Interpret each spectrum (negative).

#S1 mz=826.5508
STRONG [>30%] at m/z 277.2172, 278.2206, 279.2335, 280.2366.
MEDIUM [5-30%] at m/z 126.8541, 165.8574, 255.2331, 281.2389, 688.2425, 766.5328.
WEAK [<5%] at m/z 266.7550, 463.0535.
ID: Mass differences fit C2H4O2 to 766.5328. Likely the lipid PC 36:5 (C44H78NO8P, [M+HCOO]-). The selected precursor is its M+2 isotope peak. Retention time: 10.4 min. CE 30.

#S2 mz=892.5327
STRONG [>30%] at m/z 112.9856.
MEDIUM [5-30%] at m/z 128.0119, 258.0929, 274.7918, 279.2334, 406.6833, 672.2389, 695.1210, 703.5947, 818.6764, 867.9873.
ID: Ion formula probably C46H80NNaO12P-. This ion alone may not settle the call. Retention time: 10.4 min. CE 30.

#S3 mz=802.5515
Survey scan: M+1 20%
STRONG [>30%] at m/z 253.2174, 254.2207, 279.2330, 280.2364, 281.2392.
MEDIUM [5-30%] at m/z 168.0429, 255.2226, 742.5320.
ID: Mass differences fit C2H4O2 to 742.5320. Likely the lipid PC 34:3 (C42H78NO8P, [M+HCOO]-). The selected precursor is its M+2 isotope peak. Retention time: 10.4 min. CE 30.

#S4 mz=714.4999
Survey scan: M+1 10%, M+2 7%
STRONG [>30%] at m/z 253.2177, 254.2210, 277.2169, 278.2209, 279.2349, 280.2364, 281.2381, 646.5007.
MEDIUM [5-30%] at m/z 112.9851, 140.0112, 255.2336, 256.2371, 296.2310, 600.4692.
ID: Ion formula C39H71NO8P-; adduct and structure open. The selected precursor is its M+2 isotope peak. Retention time: 10.3 min. CE 30.

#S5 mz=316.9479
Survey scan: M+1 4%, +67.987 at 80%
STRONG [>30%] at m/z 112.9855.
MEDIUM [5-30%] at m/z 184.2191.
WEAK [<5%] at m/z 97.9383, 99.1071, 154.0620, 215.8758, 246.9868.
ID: Likely inorganic or metal-containing ion. Retention time: 10.3 min. CE 30.

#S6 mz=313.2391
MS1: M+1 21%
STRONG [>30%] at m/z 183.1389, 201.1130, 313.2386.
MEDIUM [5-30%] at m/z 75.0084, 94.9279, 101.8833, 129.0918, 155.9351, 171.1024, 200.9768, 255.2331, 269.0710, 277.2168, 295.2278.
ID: Mass differences fit H2O to 295.2278, 2 H2O to 277.2168. Fragments: 295.2278 C18H31O3-, 255.2331 C16H31O2-, 201.1130 C10H17O4-, 183.1389 C11H19O2-, 129.0918 C7H13O2-, 75.0084 C2H3O3-. Likely the lipid FA 18:1;O2 (C18H34O4, [M-H]-). Retention time: 10.4 min. CE 30.

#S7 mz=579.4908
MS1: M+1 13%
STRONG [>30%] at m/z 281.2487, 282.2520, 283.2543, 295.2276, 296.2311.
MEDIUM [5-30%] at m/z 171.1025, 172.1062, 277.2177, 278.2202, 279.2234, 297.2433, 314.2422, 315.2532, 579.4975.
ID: Ion formula C36H65O5-; adduct and structure open. The selected precursor is its M+2 isotope peak. Retention time: 10.4 min. CE 30.

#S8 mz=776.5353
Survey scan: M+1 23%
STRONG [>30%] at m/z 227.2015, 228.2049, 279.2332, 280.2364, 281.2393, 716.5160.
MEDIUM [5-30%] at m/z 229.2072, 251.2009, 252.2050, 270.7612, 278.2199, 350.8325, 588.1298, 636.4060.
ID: Mass differences fit C2H4O2 to 716.5160. Ion formula probably C41H77NO10P-. The selected precursor is its M+2 isotope peak. Retention time: 10.4 min. CE 30.

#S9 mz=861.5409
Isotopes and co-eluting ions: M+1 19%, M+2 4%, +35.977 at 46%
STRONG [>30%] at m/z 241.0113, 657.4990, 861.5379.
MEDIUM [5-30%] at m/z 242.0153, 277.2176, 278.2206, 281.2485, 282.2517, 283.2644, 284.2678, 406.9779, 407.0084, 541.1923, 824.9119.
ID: Likely the lipid PI 36:3 (C45H81O13P, [M-H]-). The selected precursor is its M+2 isotope peak. Retention time: 10.3 min. CE 30.

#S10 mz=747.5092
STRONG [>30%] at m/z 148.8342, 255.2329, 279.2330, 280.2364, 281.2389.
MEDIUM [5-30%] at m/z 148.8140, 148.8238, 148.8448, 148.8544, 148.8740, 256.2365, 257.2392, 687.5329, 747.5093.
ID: Ion formula probably C40H74O10P-. The selected precursor is its M+2 isotope peak. Retention time: 10.4 min. CE 30.

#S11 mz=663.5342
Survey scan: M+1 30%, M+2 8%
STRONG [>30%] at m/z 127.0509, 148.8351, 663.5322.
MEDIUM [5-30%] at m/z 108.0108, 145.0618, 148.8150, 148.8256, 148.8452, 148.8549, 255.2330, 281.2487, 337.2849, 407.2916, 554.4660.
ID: Ion formula C39H71N2O6-; adduct and structure open. A better scan would help confirm this. Retention time: 10.4 min. CE 30.

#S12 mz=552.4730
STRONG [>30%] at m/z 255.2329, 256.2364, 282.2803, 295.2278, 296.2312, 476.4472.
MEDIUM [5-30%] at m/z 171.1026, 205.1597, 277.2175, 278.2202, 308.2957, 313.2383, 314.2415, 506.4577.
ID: Ion formula C34H63O5-; adduct and structure open. The selected precursor is its M+1 isotope peak. The spectrum may be mixed. Retention time: 10.3 min. CE 30.

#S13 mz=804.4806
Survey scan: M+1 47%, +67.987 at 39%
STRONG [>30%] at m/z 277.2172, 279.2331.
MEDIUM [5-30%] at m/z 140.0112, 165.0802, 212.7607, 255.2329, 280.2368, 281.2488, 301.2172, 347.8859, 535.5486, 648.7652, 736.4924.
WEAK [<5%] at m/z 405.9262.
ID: Likely the lipid PE 36:5 (C41H72NO8P, [M-H+HCOONa]-). This ion alone may not settle the call. Retention time: 10.3 min. CE 30.

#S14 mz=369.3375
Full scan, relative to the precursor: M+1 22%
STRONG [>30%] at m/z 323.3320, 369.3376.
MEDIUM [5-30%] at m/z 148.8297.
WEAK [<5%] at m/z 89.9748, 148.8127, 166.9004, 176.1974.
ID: Mass differences fit CH2O2 to 323.3320. Ion formula C23H45O3-; adduct and structure open. A better scan would help confirm this. Retention time: 10.3 min. CE 30.

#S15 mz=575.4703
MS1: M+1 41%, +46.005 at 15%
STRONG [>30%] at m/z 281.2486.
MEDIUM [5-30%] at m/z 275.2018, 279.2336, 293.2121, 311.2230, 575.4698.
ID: Main product ions: 311.2230 C18H31O4-, 293.2121 C18H29O3-, 281.2486 C18H33O2-. Ion formula probably C36H63O5-. Likely class: Fatty Acyls. Retention time: 10.4 min. CE 30.

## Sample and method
Sample origin: Helicoverpa armigera
Acquired on: Thermo Fusion Tribrid Orbitrap
Preparation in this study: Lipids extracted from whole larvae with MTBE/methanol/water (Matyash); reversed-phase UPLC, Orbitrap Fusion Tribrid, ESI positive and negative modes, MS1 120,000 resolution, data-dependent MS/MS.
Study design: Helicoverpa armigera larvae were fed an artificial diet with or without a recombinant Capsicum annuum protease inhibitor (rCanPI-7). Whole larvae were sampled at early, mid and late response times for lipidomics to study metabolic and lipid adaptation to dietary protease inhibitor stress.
Sample metadata: time: late response (48 h); method: negative mode; material: whole larvae; medium: artificial diet; treatment: artificial diet with rCanPI-7 protease inhibitor
Dataset: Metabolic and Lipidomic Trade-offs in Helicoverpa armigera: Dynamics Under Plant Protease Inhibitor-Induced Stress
